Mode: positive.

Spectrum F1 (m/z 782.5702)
86.1041 / 4%
184.0871 / 100% (C13H12O+•)
184.9881 / 16%
365.1270 / 3%
368.2870 / 6%
600.5251 / 5%
687.1170 / 3%
765.5670 / 3%
What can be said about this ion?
Ion formula probably C44H81NO8P+. Class: Glycerophospholipids. Retention time: 21.3 min.

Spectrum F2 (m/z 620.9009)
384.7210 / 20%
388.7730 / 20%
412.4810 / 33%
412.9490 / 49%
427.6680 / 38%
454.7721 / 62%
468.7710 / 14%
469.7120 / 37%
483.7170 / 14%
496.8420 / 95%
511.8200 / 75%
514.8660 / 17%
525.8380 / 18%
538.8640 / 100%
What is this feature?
Likely inorganic or metal-containing ion. Retention time: 21.2 min.

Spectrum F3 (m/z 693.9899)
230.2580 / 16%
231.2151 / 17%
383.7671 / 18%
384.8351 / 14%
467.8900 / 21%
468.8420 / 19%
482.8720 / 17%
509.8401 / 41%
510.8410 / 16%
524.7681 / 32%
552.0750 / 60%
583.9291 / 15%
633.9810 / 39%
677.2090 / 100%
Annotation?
Likely inorganic or metal-containing ion. Retention time: 21.2 min.

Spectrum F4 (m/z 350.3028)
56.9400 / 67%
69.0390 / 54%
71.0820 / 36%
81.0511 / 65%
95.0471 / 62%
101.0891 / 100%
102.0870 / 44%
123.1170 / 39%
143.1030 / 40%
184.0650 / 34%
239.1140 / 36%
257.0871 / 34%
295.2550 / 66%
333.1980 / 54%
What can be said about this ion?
The ion is C20H41NNaO2+. Another ion of the same compound would help confirm this. Much of the strong signal is not assigned to this ion. Retention time: 21.2 min.

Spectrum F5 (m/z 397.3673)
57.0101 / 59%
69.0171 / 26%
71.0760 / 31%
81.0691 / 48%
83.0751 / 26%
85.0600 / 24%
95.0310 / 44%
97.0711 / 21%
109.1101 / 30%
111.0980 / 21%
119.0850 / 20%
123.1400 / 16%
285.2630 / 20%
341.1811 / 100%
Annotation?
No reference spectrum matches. Formula: undetermined. Retention time: 21.3 min.

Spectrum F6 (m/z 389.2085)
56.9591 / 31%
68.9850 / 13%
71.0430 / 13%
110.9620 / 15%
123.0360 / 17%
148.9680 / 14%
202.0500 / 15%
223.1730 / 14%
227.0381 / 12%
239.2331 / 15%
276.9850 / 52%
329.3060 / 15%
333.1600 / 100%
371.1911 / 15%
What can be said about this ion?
The ion is C24H30NaO3+. Another ion of the same compound would help confirm this. Retention time: 21.2 min.

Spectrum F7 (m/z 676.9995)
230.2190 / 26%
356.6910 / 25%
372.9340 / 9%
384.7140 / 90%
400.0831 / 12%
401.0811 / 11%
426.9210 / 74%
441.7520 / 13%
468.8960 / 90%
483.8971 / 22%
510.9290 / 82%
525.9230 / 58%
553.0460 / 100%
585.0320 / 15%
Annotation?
Likely inorganic or metal-containing ion. Retention time: 21.2 min.

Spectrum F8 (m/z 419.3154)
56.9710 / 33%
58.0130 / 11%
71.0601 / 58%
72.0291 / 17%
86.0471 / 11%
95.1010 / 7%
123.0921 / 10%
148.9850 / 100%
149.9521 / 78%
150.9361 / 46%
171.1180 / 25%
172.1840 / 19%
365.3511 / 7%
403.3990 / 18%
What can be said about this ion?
Ion formula probably C26H43O4+. This scan alone may not settle the call. Much of the strong signal is not assigned to this ion. Retention time: 21.2 min.

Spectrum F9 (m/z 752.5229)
86.1110 / 4%
184.1091 / 100% (C6H19NO3P+)
185.0810 / 26% (C9H13O4+)
186.0791 / 10%
Identity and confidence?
Probably PC 34:5, C42H74NO8P, as [M+H]+. Retention time: 21.3 min.

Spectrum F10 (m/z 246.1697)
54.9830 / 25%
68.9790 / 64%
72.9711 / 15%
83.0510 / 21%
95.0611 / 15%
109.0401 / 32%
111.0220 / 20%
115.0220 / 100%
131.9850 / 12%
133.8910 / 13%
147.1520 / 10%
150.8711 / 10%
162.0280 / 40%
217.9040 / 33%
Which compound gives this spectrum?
Ion formula probably C12H24NO4+. Much of the strong signal is not assigned to this ion. Retention time: 21.3 min.

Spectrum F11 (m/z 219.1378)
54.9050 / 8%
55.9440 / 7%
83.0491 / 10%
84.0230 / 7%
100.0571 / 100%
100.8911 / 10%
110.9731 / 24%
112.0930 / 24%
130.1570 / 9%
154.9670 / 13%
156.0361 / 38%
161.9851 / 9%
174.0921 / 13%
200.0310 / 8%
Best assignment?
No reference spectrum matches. Formula: undetermined. Retention time: 21.3 min.

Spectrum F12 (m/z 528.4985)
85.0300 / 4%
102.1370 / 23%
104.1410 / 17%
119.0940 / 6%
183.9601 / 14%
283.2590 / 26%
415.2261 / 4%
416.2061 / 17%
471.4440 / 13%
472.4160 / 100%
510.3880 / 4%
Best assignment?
Ion formula probably C32H66NO4+. Much of the strong signal is not assigned to this ion. Retention time: 21.2 min.

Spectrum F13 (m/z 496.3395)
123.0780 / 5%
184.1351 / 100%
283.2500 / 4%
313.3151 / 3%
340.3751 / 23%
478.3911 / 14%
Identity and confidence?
Ion formula probably C24H51NO7P+. Much of the strong signal is not assigned to this ion. Retention time: 21.2 min.

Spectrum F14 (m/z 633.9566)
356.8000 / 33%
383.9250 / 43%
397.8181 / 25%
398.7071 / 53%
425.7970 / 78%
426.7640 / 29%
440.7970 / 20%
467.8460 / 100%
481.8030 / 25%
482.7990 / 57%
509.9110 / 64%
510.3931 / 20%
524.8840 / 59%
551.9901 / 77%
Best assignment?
Likely inorganic or metal-containing ion. Retention time: 21.3 min.

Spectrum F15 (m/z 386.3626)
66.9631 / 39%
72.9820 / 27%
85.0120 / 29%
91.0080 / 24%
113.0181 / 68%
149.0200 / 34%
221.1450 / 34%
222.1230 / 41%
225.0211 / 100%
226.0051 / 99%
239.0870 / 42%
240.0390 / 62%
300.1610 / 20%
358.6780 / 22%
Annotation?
The ion is C23H48NO3+. This scan alone may not settle the call. Much of the strong signal is not assigned to this ion. Retention time: 21.2 min.

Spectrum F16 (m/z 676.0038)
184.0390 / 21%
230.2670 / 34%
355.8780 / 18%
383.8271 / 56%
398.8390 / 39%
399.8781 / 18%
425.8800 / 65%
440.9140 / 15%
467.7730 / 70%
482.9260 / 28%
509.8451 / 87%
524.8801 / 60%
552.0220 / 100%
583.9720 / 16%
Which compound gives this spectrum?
Likely inorganic or metal-containing ion. Retention time: 21.3 min.

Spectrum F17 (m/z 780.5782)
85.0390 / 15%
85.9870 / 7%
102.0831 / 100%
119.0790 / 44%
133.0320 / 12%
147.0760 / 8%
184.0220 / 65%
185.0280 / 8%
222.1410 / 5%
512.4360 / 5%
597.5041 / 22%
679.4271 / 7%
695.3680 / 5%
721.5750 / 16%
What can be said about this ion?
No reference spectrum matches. Formula: undetermined. Retention time: 21.3 min.

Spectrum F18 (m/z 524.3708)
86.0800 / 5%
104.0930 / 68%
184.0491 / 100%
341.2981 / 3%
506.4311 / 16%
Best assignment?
Ion formula probably C26H55NO7P+. This scan alone may not settle the call. Retention time: 21.2 min.

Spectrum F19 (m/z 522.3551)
86.0420 / 6%
104.0201 / 63%
184.0750 / 100% (C12H10NO+)
339.2691 / 4%
504.3881 / 17%
Best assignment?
Ion formula probably C26H53NO7P+. Class: Glycerophospholipids. Retention time: 21.2 min.

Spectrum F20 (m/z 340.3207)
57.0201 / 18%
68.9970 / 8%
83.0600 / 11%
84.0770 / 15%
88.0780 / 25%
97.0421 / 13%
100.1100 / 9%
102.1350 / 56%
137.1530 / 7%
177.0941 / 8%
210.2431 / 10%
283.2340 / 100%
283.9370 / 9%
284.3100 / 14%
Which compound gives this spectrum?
Ion formula probably C21H42NO2+. Retention time: 21.3 min.

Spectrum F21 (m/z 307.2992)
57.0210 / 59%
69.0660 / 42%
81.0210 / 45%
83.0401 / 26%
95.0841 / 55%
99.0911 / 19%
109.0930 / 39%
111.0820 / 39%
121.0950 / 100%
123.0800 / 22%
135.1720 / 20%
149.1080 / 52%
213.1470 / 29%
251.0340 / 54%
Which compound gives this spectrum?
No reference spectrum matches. Formula: undetermined. Retention time: 21.3 min.

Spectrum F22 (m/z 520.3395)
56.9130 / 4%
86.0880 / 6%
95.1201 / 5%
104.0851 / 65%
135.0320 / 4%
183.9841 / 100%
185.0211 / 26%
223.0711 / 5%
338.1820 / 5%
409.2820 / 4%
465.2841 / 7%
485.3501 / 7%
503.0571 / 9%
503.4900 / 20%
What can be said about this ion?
The ion is C26H51NO7P+. This scan alone may not settle the call. Much of the strong signal is not assigned to this ion. Retention time: 21.2 min.

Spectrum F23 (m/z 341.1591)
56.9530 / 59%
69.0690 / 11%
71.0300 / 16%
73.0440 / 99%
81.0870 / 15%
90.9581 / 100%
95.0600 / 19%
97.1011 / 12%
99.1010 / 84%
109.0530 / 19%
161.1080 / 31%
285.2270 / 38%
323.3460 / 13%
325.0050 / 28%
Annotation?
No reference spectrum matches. Formula: undetermined. Retention time: 21.2 min.

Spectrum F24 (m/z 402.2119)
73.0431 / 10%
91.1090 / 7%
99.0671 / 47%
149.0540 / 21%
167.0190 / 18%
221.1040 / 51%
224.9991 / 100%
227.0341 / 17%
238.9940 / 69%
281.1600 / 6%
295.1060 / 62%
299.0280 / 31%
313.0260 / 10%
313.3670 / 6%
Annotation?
Likely siloxane background ion. This scan alone may not settle the call. Retention time: 21.3 min.

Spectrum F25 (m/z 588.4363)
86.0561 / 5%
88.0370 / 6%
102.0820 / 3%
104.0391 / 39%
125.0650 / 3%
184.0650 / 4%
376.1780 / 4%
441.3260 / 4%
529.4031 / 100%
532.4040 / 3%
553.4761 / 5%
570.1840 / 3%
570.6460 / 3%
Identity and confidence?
The ion is C30H64NNaO6P+. Another ion of the same compound would help confirm this. Retention time: 21.2 min.

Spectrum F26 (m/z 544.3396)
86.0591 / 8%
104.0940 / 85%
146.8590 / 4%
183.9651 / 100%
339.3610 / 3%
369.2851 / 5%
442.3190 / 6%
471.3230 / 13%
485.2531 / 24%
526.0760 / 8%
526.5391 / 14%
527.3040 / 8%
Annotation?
The ion is C28H51NO7P+. This scan alone may not settle the call. Retention time: 21.2 min.

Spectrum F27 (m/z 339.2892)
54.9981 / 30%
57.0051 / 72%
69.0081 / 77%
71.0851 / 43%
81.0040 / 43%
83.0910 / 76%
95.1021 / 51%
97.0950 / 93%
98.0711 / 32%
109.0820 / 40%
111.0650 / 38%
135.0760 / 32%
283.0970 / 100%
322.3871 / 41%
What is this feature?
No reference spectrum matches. Formula: undetermined. Retention time: 21.3 min.

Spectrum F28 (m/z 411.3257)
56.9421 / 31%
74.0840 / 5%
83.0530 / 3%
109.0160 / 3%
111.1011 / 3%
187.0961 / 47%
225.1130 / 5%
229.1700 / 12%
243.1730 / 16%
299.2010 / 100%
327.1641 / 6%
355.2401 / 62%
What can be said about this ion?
Ion formula probably C28H43O2+. Retention time: 21.2 min.

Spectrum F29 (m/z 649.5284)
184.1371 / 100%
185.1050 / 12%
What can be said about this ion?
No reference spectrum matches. Tentative formulas, best first: C35H74N2O6P+ (67% of fragment height). If right, neutral C35H73N2O6P, [M+H]+. Retention time: 21.2 min.

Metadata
Organism or sample type: Homo sapiens
MS platform: Orbitrap Eclipse
Material: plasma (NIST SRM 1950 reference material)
Method: MS/MS in quadrupole linear ion trap
Data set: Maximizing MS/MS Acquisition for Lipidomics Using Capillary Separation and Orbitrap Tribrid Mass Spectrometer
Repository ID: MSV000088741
